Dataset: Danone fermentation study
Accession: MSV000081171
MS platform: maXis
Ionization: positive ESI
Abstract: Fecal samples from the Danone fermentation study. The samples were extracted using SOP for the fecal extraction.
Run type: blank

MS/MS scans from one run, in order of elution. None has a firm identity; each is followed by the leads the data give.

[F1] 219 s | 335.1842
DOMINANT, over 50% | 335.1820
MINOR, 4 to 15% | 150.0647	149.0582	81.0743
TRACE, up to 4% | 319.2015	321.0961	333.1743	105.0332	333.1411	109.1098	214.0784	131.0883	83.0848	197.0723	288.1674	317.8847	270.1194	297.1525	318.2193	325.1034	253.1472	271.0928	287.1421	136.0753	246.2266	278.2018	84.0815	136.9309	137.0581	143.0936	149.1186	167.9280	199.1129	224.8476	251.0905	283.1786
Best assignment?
Low-mass fragments fit 149.1186 C7H17O3+, 84.0815 C5H10N+, 83.0848 C6H11+.

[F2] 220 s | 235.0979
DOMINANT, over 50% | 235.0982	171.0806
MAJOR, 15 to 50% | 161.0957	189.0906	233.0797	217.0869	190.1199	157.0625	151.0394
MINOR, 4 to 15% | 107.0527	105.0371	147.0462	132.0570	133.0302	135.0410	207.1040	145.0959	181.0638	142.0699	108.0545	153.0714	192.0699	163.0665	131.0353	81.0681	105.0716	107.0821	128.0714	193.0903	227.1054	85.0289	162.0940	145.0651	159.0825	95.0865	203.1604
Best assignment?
Composition C13H15O4+; not identified further.

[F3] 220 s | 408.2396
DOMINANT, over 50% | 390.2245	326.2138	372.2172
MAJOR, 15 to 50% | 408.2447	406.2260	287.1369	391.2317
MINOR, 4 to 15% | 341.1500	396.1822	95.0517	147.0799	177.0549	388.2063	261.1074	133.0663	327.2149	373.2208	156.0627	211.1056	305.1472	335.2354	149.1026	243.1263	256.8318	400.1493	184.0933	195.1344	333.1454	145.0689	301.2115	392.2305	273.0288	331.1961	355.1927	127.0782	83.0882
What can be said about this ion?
C22H34NO6+; most likely C22H33NO6 as [M+H]+. No structure assigned.

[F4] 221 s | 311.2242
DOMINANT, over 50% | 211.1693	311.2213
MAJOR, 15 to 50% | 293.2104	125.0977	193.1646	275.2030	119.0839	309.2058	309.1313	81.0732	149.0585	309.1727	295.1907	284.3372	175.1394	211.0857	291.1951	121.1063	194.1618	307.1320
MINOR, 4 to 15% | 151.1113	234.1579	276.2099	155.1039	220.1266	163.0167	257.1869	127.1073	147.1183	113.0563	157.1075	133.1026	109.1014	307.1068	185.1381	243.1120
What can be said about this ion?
Composition C18H31O4+; not identified further. A better scan would help confirm this.

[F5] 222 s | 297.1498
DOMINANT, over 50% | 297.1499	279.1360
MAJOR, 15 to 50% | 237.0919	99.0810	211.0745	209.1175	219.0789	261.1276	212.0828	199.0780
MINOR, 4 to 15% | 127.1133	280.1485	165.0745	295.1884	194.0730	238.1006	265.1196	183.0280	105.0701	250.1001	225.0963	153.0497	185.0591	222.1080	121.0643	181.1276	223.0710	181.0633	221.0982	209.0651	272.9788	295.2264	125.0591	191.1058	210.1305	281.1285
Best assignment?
Composition C19H21O3+; not identified further.

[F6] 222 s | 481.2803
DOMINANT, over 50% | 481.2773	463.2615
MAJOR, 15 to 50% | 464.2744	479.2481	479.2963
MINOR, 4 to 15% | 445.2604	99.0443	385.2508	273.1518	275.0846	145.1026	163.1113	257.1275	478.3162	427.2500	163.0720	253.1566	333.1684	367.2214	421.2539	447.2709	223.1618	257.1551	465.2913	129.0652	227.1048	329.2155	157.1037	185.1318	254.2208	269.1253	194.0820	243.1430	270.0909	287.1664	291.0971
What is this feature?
Precursor loses 2 H2O to 445.2604, 3 H2O to 427.2500. Low-mass fragments fit 145.1026 C11H13+.

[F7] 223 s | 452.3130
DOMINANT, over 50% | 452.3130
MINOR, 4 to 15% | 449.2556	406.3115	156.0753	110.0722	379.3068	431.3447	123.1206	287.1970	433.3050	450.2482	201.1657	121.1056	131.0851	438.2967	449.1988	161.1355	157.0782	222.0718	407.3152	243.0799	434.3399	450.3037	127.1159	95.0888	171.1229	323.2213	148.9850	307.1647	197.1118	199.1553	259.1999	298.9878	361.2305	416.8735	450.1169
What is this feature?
Composition C24H42N3O5+; not identified further. A better scan would help confirm this.

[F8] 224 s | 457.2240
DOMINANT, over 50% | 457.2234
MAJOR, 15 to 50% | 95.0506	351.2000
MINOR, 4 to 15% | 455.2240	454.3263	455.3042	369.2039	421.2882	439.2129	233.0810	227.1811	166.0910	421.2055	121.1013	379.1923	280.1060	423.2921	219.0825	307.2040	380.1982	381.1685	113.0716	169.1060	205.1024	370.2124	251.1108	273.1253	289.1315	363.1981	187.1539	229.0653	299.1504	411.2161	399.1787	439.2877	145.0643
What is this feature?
Ion formula probably C26H33O7+.

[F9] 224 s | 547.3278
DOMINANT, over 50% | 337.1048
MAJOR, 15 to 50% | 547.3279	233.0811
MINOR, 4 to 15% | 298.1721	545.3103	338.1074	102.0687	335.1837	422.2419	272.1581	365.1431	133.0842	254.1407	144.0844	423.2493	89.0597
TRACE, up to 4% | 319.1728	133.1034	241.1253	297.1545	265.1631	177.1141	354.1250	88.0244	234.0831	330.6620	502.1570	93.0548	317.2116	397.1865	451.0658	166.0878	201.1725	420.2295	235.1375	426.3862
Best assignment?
Ion formula probably C32H43N4O4+. A better scan would help confirm this.

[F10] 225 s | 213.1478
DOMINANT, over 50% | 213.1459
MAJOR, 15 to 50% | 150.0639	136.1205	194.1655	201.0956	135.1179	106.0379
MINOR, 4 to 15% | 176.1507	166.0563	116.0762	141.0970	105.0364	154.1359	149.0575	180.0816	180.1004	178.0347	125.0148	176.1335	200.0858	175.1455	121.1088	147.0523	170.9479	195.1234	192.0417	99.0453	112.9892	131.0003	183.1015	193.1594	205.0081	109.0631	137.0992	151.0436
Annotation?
Low-mass fragments fit 135.1179 C10H15+.

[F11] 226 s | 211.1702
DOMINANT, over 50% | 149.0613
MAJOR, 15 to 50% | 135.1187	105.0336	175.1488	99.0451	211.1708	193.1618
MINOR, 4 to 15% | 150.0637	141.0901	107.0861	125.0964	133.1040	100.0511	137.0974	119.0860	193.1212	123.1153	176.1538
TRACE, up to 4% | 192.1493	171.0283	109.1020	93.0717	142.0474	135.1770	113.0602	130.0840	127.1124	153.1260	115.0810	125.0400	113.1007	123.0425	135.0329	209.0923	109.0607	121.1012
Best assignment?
Composition C13H23O2+; not identified further. A better scan would help confirm this. Some main peaks are unassigned, so the spectrum may be mixed.

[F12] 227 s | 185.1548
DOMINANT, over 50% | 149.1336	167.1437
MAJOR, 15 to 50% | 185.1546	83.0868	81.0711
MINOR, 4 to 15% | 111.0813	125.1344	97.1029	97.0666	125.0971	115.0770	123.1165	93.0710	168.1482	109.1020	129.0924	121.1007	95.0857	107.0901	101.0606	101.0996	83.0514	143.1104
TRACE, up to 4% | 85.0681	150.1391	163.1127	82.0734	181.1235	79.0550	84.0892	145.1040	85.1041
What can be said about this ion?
Likely delta-Undecalactone, CCCCCCC1CCCC(=O)O1 or a close isomer (C11H20O2, [M+H]+). Class: Lactones. Confidence 0.90.
Peak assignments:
185.1546 C11H21O2+ precursor
167.1437 C11H19O+ (H2O lost)
149.1336 C11H17+ (2 H2O lost)
129.0924 C7H13O2+ (C4H8 lost)
125.0971 C8H13O+ (C3H8O lost)
123.1165 C9H15+ (C2H6O2 lost)
121.1007 C9H13+ (C2H8O2 lost)
115.0770 C6H11O2+ (C5H10 lost)
111.0813 C7H11O+ (C4H10O lost)
109.1020 C8H13+ (C3H8O2 lost)
101.0606 C5H9O2+ (C6H12 lost)
95.0857 C7H11+ (C4H10O2 lost)
93.0710 C7H9+ (C4H12O2 lost)
83.0868 C6H11+
81.0711 C6H9+
Chance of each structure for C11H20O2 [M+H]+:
delta-Undecalactone, CCCCCCC1CCCC(=O)O1 (0.39)
CCCCCCC1(C)CCC(=O)O1 (0.07)
none of these (0.54)

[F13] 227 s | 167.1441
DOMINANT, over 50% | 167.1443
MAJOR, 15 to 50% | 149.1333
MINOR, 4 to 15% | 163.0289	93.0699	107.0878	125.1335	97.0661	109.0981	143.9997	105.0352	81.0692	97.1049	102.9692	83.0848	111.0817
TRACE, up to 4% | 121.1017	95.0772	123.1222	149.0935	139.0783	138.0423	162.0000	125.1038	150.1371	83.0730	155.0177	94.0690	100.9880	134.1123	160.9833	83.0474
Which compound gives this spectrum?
C11H19O+; most likely C11H18O as [M+H]+. No structure assigned.

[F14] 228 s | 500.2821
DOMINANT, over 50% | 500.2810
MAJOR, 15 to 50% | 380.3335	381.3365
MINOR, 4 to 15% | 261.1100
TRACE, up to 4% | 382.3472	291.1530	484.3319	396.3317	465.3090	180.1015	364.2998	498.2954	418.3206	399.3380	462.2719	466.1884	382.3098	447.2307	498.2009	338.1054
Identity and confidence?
C27H43NNaO4S+; most likely C27H43NO4S as [M+Na]+. No structure assigned. Confidence 0.70.
Peak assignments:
500.2810 C27H43NNaO4S+ precursor
380.3335 C25H43NNa+
261.1100 C13H18NaO4+
Chance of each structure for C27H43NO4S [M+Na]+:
CC1CCC2C(C)C3C(CC4C5CC=C6CC(OS(=O)(=O)O)CCC6(C)C5CCC43C)N2C1 (in silico) (0.07)
CC1CCC2C(C)C3CCC4=C5CCC6CC(OS(=O)(=O)O)CCC6(C)C5CC4C3CN2C1 (in silico) (0.04)
none of these (0.89)

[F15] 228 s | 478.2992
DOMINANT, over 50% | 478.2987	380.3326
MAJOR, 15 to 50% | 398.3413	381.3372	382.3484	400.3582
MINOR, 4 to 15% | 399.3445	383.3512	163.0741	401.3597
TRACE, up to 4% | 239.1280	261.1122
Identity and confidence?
Ion formula probably C27H44NO4S+. Class: Steroids and steroid derivatives. Confidence 0.63.
Peak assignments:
478.2987 C27H44NO4S+ precursor
398.3413 C27H44NO+ (SO3 lost)
382.3484 C27H44N+ (O4S lost)
380.3326 C27H42N+ (H2O4S lost)
